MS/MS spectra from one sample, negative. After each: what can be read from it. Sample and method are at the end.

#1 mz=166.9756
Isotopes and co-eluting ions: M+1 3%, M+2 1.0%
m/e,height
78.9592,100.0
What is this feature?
Tentatively 3-phosphoglyceric acid, O=C(O)C(O)COP(=O)(O)O (C3H7O7P, [M-H-H2O]-). Another ion of the same compound would help confirm this. Observed at 0.6 min. Energy setting: 40.
Peak formulas, by exact mass: 78.9592 O3P-

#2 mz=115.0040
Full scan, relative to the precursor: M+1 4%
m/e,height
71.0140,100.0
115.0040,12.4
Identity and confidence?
C4H3O4-; most likely C4H4O4 as [M-H]-. No structure assigned. This scan alone may not settle the call. Observed at 0.6 min. Energy setting: 40.
Peak formulas, by exact mass: 71.0140 C3H3O2- | 115.0040 C4H3O4- (precursor)
Possible structures for C4H4O4 [M-H]- (probability): Fumaric acid, O=C(O)C=CC(=O)O 35% | 2-methyl-3-oxooxirane-2-carboxylic acid, CC1(C(=O)O)OC1=O 7% | 3-hydroxy-4-oxobut-2-enoic acid, O=CC(O)=CC(=O)O 6% | other 52%

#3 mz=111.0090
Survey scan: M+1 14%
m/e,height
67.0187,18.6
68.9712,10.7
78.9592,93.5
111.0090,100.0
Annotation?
C5H3O3-; most likely C5H4O3 as [M-H]-. No structure assigned. Observed at 0.6 min. Energy setting: 40.

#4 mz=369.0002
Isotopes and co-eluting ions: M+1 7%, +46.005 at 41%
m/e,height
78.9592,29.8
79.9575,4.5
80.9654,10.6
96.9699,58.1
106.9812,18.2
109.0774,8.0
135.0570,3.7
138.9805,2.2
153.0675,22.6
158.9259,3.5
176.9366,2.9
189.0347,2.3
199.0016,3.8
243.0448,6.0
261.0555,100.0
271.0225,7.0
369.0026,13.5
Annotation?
C7H15O13P2-; most likely C7H16O13P2 as [M-H]-. No structure assigned. Observed at 0.6 min. Energy setting: 40.

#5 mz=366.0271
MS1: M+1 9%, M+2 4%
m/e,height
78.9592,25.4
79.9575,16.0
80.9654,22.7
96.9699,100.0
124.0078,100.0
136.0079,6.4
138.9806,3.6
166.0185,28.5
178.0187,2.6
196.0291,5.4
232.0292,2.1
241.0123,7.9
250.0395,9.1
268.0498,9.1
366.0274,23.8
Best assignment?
C8H17NO11PS-; most likely C8H18NO11PS as [M-H]-. No structure assigned. Observed at 0.6 min. Energy setting: 40.
Peak formulas, by exact mass: 78.9592 O3P- | 80.9654 HO3S- | 96.9699 H2O4P- | 124.0078 C2H6NO3S- | 136.0079 C3H6NO3S- | 166.0185 C4H8NO4S- | 196.0291 C5H10NO5S- | 241.0123 C6H10O8P- | 268.0498 C8H14NO7S- | 366.0274 C8H17NO11PS- (precursor)
Possible structures for C8H18NO11PS [M-H]- (probability): O=C(CNCCS(=O)(=O)O)C(O)C(O)C(O)COP(=O)(O)O (in silico) 6% | O=P(O)(O)OCC1OC(O)C(NCCS(=O)(=O)O)C(O)C1O (in silico) 5% | O=P(O)(O)OCC1OC(O)(CNCCS(=O)(=O)O)C(O)C1O (in silico) 4% | other 85%

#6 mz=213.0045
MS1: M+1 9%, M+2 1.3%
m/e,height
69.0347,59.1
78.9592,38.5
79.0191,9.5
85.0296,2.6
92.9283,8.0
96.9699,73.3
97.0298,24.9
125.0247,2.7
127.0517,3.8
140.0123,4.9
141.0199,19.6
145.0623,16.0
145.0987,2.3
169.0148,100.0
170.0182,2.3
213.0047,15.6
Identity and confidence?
C8H5O7-; most likely C8H6O7 as [M-H]-. No structure assigned. Observed at 0.6 min. Energy setting: 40.

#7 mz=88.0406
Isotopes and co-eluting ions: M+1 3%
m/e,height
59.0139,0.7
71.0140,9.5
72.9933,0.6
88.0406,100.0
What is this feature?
C3H6NO2-; most likely C3H7NO2 as [M-H]-. No structure assigned. Observed at 0.6 min. Energy setting: 40.
Peak formulas, by exact mass: 59.0139 C2H3O2- | 71.0140 C3H3O2- | 88.0406 C3H6NO2- (precursor)
Possible structures for C3H7NO2 [M-H]- (probability): Alanine, CC(N)C(=O)O 21% | beta-Alanine, NCCC(=O)O 7% | other 72%

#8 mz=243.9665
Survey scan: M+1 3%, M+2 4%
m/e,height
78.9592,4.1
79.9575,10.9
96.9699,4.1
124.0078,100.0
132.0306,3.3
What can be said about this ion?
Candidate ion formulas, none certain: C9H7ClNOS2- (49% of fragment height). Observed at 0.7 min. Energy setting: 40.

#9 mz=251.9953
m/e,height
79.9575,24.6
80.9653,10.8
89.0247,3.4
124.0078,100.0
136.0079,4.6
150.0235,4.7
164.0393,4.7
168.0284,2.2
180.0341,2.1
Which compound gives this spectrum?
Candidate ion formulas, none certain: C5H8N3O5P2- (66% of fragment height). If right, neutral C5H9N3O5P2, [M-H]-. The spectrum may be mixed. Observed at 0.7 min. Energy setting: 40.

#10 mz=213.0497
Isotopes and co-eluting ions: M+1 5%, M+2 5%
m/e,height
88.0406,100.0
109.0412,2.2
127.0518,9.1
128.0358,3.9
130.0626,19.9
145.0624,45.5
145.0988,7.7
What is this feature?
Likely Glutamine, NC(=O)CCC(N)C(=O)O (C5H10N2O3, [M-H+HCOONa]-). Another ion of the same compound would help confirm this. Observed at 0.7 min. Energy setting: 40.
Peak formulas, by exact mass: 88.0406 C3H6NO2- | 127.0518 C5H7N2O2- (piece *C(=O)C(N)CCC(N)=O) | 145.0624 C5H9N2O3-

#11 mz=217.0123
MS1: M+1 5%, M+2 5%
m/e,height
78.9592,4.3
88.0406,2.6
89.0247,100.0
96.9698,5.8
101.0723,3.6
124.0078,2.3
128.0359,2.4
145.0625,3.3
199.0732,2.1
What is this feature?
Candidate ion formulas, none certain: C4H10O8P- (52% of fragment height). If right, neutral C4H11O8P, [M-H]-. Assuming C4H10O8P-: fragments: 96.9698 H2O4P-, 89.0247 C3H5O3-, 78.9592 O3P-. Observed at 0.7 min. Energy setting: 40.

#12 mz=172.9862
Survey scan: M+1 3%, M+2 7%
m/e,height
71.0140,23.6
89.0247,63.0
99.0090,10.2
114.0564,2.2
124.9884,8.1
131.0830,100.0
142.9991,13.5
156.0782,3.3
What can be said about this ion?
Tentative composition C2H6O7P-. Another ion of the same compound would help confirm this. Much of the strong signal is not assigned to this ion. Observed at 0.7 min. Energy setting: 40.

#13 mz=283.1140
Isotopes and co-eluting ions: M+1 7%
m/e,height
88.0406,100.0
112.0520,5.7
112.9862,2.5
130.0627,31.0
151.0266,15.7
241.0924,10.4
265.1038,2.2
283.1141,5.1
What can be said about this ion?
Candidate ion formulas, none certain: C9H19N2O8- (92% of fragment height). Observed at 0.7 min. Energy setting: 40.

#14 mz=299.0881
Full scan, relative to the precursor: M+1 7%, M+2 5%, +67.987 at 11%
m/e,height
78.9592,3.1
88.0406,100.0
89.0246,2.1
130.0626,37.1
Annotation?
Candidate ion formulas, none certain: C12H15N2O7- (77% of fragment height). If right, neutral C12H16N2O7, [M-H]-. Observed at 0.7 min. Energy setting: 40.

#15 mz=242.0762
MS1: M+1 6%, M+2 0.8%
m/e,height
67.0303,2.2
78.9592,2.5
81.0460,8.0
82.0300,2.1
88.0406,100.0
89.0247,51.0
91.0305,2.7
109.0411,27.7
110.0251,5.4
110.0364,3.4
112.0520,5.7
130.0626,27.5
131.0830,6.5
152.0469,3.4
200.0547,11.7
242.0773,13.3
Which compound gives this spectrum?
Unassigned. Observed at 0.7 min. Energy setting: 40.

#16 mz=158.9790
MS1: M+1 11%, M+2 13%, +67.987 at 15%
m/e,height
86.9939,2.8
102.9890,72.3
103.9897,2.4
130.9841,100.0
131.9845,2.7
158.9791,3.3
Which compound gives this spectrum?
Reads as magnesium adduct ion (MgC3H3O6-). Observed at 0.7 min. Energy setting: 40.

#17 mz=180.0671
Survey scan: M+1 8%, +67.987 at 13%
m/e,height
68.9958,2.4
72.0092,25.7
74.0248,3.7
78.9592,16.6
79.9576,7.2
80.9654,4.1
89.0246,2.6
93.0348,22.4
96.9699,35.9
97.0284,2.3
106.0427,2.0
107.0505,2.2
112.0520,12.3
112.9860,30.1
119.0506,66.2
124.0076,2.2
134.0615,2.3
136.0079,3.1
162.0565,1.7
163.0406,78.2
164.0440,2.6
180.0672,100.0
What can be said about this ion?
Tentatively Tyrosine, NC(Cc1ccc(O)cc1)C(=O)O (C9H11NO3, [M-H]-). Observed at 0.8 min. Energy setting: 40.
Peak formulas, by exact mass: 72.0092 C2H2NO2- | 74.0248 C2H4NO2- | 93.0348 C6H5O- | 119.0506 C8H7O- | 163.0406 C9H7O3- | 180.0672 C9H10NO3- (precursor)
Possible structures for C9H11NO3 [M-H]- (probability): Tyrosine, NC(Cc1ccc(O)cc1)C(=O)O 66% | 2-amino-3-(3-oxocyclohexa-1,5-dien-1-yl)propanoic acid, NC(CC1=CC(=O)CC=C1)C(=O)O 8% | o-Tyrosine, NC(Cc1ccccc1O)C(=O)O 3% | other 23%

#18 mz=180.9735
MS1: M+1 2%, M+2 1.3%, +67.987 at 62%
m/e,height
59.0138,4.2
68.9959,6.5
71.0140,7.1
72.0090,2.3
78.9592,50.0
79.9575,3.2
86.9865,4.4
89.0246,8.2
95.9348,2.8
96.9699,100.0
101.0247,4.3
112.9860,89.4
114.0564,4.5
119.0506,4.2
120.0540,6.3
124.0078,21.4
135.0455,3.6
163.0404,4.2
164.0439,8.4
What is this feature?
Composition C3HF3NaO4-; not identified further. Another ion of the same compound would help confirm this. Much of the strong signal is not assigned to this ion. Observed at 0.8 min. Energy setting: 40.

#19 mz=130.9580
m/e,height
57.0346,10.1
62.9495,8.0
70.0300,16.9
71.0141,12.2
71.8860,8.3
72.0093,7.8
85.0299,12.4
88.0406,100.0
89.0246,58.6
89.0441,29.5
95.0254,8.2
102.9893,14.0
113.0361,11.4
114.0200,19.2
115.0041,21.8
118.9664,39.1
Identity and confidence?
No confident match or formula. The spectrum may be mixed. Observed at 0.8 min. Energy setting: 40.

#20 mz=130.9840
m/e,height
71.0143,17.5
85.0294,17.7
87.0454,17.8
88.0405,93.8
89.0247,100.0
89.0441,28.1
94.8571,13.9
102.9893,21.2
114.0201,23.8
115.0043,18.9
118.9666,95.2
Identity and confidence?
Not annotated. The spectrum may be mixed. Observed at 0.8 min. Energy setting: 40.

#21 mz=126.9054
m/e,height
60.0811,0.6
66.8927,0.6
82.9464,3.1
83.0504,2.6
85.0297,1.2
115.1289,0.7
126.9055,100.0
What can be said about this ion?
Not annotated. Observed at 0.9 min. Energy setting: 40.

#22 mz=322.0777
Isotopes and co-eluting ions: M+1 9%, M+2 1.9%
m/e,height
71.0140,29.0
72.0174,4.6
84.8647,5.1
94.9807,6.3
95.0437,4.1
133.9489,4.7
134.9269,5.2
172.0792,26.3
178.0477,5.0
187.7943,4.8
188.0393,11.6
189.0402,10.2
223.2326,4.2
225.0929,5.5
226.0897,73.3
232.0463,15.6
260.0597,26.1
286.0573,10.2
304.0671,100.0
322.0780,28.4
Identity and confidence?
Candidate ion formulas, none certain: C15H16NO5S- (74% of fragment height). Precursor loses H2O to 304.0671, 2 H2O to 286.0573. Observed at 1.5 min. Energy setting: 40.

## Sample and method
Organism or sample type: Homo sapiens
Acquired on: Thermo Q Exactive HF-X Orbitrap
Material: monocytes (cultured cells)
Method: reversed phase C18, negative mode
Treatment: beta-glucan plus physiologic carbon sources
Sample metadata: sample source: Cultured cells
Title: Lactate activates trained immunity by fueling the tricarboxylic acid cycle and regulating histone lactylation
